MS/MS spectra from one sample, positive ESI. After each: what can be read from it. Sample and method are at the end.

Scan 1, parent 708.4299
116.0707 (7, C5H10NO2+), 169.1336 (12, C9H17N2O+), 197.1285 (32, C10H17N2O2+), 199.1078 (5, C9H15N2O3+), 199.1441 (7, C10H19N2O2+), 213.1235 (87, C10H17N2O3+), 214.1271 (5), 280.1658 (10, C14H22N3O3+), 296.1971 (30, C15H26N3O3+), 298.1764 (36, C14H24N3O4+), 300.1917 (5, C14H26N3O4+), 312.1920 (7, C15H26N3O4+), 352.2230 (4, C18H30N3O4+), 353.2184 (4), 367.2708 (6), 369.2499 (18), 379.2343 (16), 395.2656 (18), 397.2449 (100), 398.2482 (15), 451.2896 (5), 468.3184 (23), 469.3216 (5), 478.3027 (36), 479.3060 (7), 496.3133 (50, C24H42N5O6+), 497.3162 (10)
Which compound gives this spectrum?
Likely CC(C)C(NC(=O)C(NC(=O)C1CCCN1C(=O)C(N)C(C)O)C(C)C)C(=O)NC(C(=O)N1CCCC1C(=O)N1CCCC1C(=O)O)C(C)C or a close isomer (C34H57N7O9, [M+H]+). Likely class: Polypeptides. Confidence 0.80. It comes off at 158 s.
Candidates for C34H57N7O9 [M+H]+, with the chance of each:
CC(C)C(NC(=O)C(NC(=O)C1CCCN1C(=O)C(N)C(C)O)C(C)C)C(=O)NC(C(=O)N1CCCC1C(=O)N1CCCC1C(=O)O)C(C)C (80%)
none of these (20%)

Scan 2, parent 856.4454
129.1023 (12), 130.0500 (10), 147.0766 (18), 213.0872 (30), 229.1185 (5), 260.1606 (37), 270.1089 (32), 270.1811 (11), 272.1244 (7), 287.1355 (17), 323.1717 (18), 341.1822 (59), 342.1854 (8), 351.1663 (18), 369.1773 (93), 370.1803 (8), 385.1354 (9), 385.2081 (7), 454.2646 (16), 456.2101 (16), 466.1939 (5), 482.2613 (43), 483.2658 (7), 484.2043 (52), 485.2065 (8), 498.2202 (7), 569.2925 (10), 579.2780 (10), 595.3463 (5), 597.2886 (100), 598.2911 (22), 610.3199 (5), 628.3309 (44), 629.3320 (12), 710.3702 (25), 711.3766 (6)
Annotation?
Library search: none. Formula: undetermined. Low-mass fragments fit 147.0766 C5H11N2O3+, 130.0500 C5H8NO3+. It comes off at 160 s.

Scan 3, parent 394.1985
110.0714 (6, C5H8N3+), 120.0809 (34), 129.1025 (5), 136.0759 (14, C8H10NO+), 166.0865 (32, C9H12NO2+), 183.1131 (11, C9H15N2O2+), 195.1494 (5, C11H19N2O+), 197.1286 (6, C10H17N2O2+), 201.1235 (21, C9H17N2O3+), 211.1076 (5, C10H15N2O3+), 223.1445 (7, C12H19N2O2+), 229.1186 (36, C10H17N2O4+), 235.1080 (33, C12H15N2O3+), 235.1557 (5), 247.1115 (11, C18H15O+), 247.1290 (5, C10H19N2O5+), 263.1031 (10, C13H15N2O4+), 281.1135 (100, C13H17N2O5+), 282.1174 (10), 349.1755 (8, C18H25N2O5+), 354.2394 (4), 394.1989 (6, C19H28N3O6+ precursor)
What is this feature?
[M+H]+ of C19H27N3O6; a weak lead is Leu-Asp-Phe, CC(C)CC(N)C(=O)NC(CC(=O)O)C(=O)NC(Cc1ccccc1)C(=O)O or something close to it. Confidence 0.50. It comes off at 162 s.

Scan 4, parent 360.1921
116.0707 (16, C5H10NO2+), 120.0808 (9), 201.1234 (19, C9H17N2O3+), 213.1235 (11, C10H17N2O3+), 217.1338 (100, C13H17N2O+), 218.1373 (8), 245.1287 (37, C14H17N2O2+), 263.1393 (11, C14H19N2O3+)
Which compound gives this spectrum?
[M+H]+ of C19H25N3O4; a weak lead is Pro-Phe-Pro, O=C(NC(Cc1ccccc1)C(=O)N1CCCC1C(=O)O)C1CCCN1 or something close to it. Confidence 0.51. It comes off at 163 s.
Candidates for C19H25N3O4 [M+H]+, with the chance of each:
Pro-Phe-Pro, O=C(NC(Cc1ccccc1)C(=O)N1CCCC1C(=O)O)C1CCCN1 (28%)
Phe-Pro-Pro, NC(Cc1ccccc1)C(=O)N1CCCC1C(=O)N1CCCC1C(=O)O (22%)
none of these (50%)

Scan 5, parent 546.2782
102.0550 (13, C4H8NO2+), 110.0714 (11, C5H8N3+), 116.0707 (12, C5H10NO2+), 120.0809 (19), 128.0708 (9, C6H10NO2+), 129.1026 (24), 130.0865 (14, C6H12NO2+), 132.1021 (37, C6H14NO2+), 136.0758 (13, C8H10NO+), 143.1179 (9, C7H15N2O+), 147.1129 (11, C6H15N2O2+), 159.0765 (11, C6H11N2O3+), 171.1131 (14, C8H15N2O2+), 173.0561 (10, C6H9N2O4+), 173.1287 (9, C8H17N2O2+), 183.1130 (9, C9H15N2O2+), 187.0716 (25, C7H11N2O4+), 187.1079 (10, C8H15N2O3+), 189.1238 (16, C8H17N2O3+), 197.1284 (26, C10H17N2O2+), 201.1235 (79, C9H17N2O3+), 215.1391 (28, C10H19N2O3+), 217.0821 (9, C8H13N2O5+), 225.1240 (16, C11H17N2O3+), 229.1190 (33, C10H17N2O4+), 240.1342 (17, C11H18N3O3+), 243.1343 (100, C11H19N2O4+), 245.0771 (37, C9H13N2O6+), 268.1293 (8, C12H18N3O4+), 286.1402 (32, C12H20N3O5+), 300.1558 (9, C13H22N3O5+), 302.0988 (43, C11H16N3O7+), 328.1511 (9, C14H22N3O6+), 340.1509 (9, C15H22N3O6+), 344.1462 (28, C14H22N3O7+), 415.1826 (13, C17H27N4O8+)
Best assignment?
Ion C23H40N5O10+, likely [M+H]+ of C23H39N5O10; structure open. This scan alone may not settle the call. Confidence 0.87. It comes off at 164 s.

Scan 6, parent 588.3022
120.0809 (15), 129.1022 (4), 166.0864 (62, C9H12NO2+), 169.1337 (68, C9H17N2O+), 181.0972 (8, C9H13N2O2+), 197.1286 (82, C10H17N2O2+), 198.1322 (5), 209.0922 (18, C10H13N2O3+), 229.1185 (13, C10H17N2O4+), 245.1134 (6, C10H17N2O5+), 263.1393 (100, C14H19N2O3+), 264.1426 (10), 298.1762 (5, C14H24N3O4+), 308.1606 (5, C15H22N3O4+), 326.1713 (69, C15H24N3O5+), 327.1746 (8), 342.2027 (6, C16H28N3O5+), 374.1714 (9, C19H24N3O5+), 392.1819 (6, C19H26N3O6+), 588.3055 (8, C29H42N5O8+ precursor)
Which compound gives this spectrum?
Likely CC(C)C(NC(=O)C1CCCN1)C(=O)NC(CCC(=O)O)C(=O)N1CCCC1C(=O)NC(Cc1ccccc1)C(=O)O or a close isomer (C29H41N5O8, [M+H]+). Confidence 0.79. It comes off at 169 s.
Candidates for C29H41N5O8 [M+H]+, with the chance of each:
CC(C)C(NC(=O)C1CCCN1)C(=O)NC(CCC(=O)O)C(=O)N1CCCC1C(=O)NC(Cc1ccccc1)C(=O)O (79%)
none of these (21%)

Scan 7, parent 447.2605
156.1497 (6, C8H18N3+), 256.1658 (67, C12H22N3O3+), 257.1694 (5), 447.2606 (100, C23H35N4O5+ precursor)
What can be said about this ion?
Best ion formula, uncertain: C23H35N4O5+. Confidence 0.51. It comes off at 169 s.

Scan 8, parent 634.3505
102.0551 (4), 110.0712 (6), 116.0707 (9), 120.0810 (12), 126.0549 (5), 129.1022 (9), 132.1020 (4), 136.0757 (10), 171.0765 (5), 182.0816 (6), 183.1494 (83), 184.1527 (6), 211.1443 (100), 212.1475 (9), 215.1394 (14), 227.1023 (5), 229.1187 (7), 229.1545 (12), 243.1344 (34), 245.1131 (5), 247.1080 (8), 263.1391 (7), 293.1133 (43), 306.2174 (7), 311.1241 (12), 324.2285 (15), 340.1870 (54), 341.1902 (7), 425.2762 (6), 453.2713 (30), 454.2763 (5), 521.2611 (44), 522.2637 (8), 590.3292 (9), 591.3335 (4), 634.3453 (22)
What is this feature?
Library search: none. Formula: undetermined. Low-mass fragments fit 171.0765 C7H11N2O3+, 136.0757 C8H10NO+, 116.0707 C5H10NO2+, 110.0712 C5H8N3+. It comes off at 174 s.

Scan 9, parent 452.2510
110.0714 (11, C5H8N3+), 112.1122 (5, C7H14N+), 120.0809 (8), 129.1024 (7), 164.0820 (5, C8H10N3O+), 208.0970 (9, C11H14NO3+), 234.1240 (100, C12H16N3O2+), 235.1277 (6), 249.1713 (90, C13H21N4O+), 250.1750 (7), 263.1393 (8, C14H19N2O3+), 269.1613 (6, C12H21N4O3+), 277.1663 (40, C14H21N4O2+), 278.1705 (4), 295.1768 (38, C14H23N4O3+), 296.1804 (4), 347.2083 (9, C18H27N4O3+), 408.2610 (11, C20H34N5O4+), 411.1555 (4)
What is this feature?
Best ion formula, uncertain: C21H34N5O6+. Confidence 0.60. It comes off at 175 s.

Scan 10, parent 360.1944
104.0529 (15, C4H10NS+), 184.0607 (5, C8H10NO4+), 201.1058 (9, C9H17N2OS+), 201.1234 (13, C9H17N2O3+), 202.0711 (6), 229.1006 (6, C10H17N2O2S+), 229.1549 (100, C11H21N2O3+), 230.1586 (7), 247.1080 (8), 269.1287 (5), 297.1449 (4), 315.1341 (8), 360.1930 (30, C16H30N3O4S+ precursor)
Which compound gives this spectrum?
[M+H]+ of C16H29N3O4S; a weak lead is Met-Pro-Ile, CCC(C)C(NC(=O)C1CCCN1C(=O)C(N)CCSC)C(=O)O or something close to it. Confidence 0.50. It comes off at 179 s.

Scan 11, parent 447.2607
120.0809 (4), 129.1023 (2), 156.1500 (5, C8H18N3+), 192.1019 (3, C11H14NO2+), 229.1549 (4, C11H21N2O3+), 256.1658 (61, C12H22N3O3+), 257.1698 (5), 447.2606 (100, C23H35N4O5+ precursor)
What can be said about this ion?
Best ion formula, uncertain: C23H35N4O5+. Confidence 0.51. It comes off at 181 s.

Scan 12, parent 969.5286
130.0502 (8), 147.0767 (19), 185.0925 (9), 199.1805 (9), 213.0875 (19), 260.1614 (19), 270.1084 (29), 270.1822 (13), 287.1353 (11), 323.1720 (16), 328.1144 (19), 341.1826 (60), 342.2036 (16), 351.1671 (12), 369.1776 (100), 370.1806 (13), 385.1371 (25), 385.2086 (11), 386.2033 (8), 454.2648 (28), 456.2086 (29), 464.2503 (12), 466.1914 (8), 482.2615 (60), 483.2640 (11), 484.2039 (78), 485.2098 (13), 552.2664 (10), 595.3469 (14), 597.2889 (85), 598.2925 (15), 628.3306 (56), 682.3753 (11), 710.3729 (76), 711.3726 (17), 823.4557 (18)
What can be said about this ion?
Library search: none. Formula: undetermined. Low-mass fragments fit 147.0767 C5H11N2O3+, 130.0502 C5H8NO3+. It comes off at 182 s.

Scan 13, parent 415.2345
183.1494 (13, C10H19N2O+), 188.0708 (8, C11H10NO2+), 205.0974 (8, C11H13N2O2+), 211.1444 (14, C11H19N2O2+), 302.1503 (100, C16H20N3O3+), 303.1536 (11), 415.2344 (7, C22H31N4O4+ precursor)
Annotation?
[M+H]+ of C22H30N4O4; a weak lead is CCC(C)C(N)C(=O)N1CCCC1C(=O)NC(Cc1c[nH]c2ccccc12)C(=O)O or something close to it. Likely class: Carboxylic acids and derivatives. Confidence 0.52. It comes off at 183 s.
Candidates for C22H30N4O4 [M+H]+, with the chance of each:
CC(C)CC(N)C(=O)N1CCCC1C(=O)NC(Cc1c[nH]c2ccccc12)C(=O)O (11%)
CCC(C)C(N)C(=O)N1CCCC1C(=O)NC(Cc1c[nH]c2ccccc12)C(=O)O (6%)
none of these (83%)

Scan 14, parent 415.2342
133.0860 (5), 183.1494 (25, C10H19N2O+), 188.0707 (11, C11H10NO2+), 205.0974 (9, C11H13N2O2+), 211.1443 (20, C11H19N2O2+), 229.1549 (21, C11H21N2O3+), 245.1864 (6, C12H25N2O3+), 302.1502 (100, C16H20N3O3+), 303.1537 (12), 415.2339 (10, C22H31N4O4+ precursor)
Which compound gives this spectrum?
[M+H]+ of C22H30N4O4; a weak lead is CCC(C)C(N)C(=O)N1CCCC1C(=O)NC(Cc1c[nH]c2ccccc12)C(=O)O or something close to it. Likely class: Carboxylic acids and derivatives. Confidence 0.52. It comes off at 200 s.
Candidates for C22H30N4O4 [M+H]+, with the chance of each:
CC(C)CC(N)C(=O)N1CCCC1C(=O)NC(Cc1c[nH]c2ccccc12)C(=O)O (11%)
CCC(C)C(N)C(=O)N1CCCC1C(=O)NC(Cc1c[nH]c2ccccc12)C(=O)O (6%)
none of these (83%)

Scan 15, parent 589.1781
102.0551 (5, C4H8NO2+), 120.0656 (4), 129.1023 (4), 132.1021 (4, C6H14NO2+), 137.0235 (69, C7H5O3+), 141.0658 (5, C6H9N2O2+), 159.0767 (71, C6H11N2O3+), 166.0501 (22, C8H8NO3+), 185.0923 (100, C8H13N2O3+), 186.0956 (6), 187.1443 (5, C9H19N2O2+), 194.0450 (74, C9H8NO4+), 195.0486 (5), 201.1231 (7, C9H17N2O3+), 213.0872 (4, C9H13N2O4+), 215.1395 (6, C10H19N2O3+), 227.1027 (4, C10H15N2O4+), 229.1186 (9, C10H17N2O4+), 242.1136 (5, C10H16N3O4+), 247.1114 (14, C18H15O+), 263.1399 (5, C14H19N2O3+), 277.0822 (10, C13H13N2O5+), 295.0928 (64, C13H15N2O6+), 296.0963 (8), 344.1817 (8), 378.1299 (11, C17H20N3O7+)
Annotation?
Best ion formula, uncertain: C26H29N4O12+. Confidence 0.79. It comes off at 204 s.

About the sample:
Species: Roseateles sp. YR242
Instrument: Q Exactive
Method: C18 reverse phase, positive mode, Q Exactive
Extract: methanol-water (1:1)
Strain: Roseateles sp. YR242
Material: culture supernatant
Medium: R2A
Data set: Populus trees 153 microbial isolates
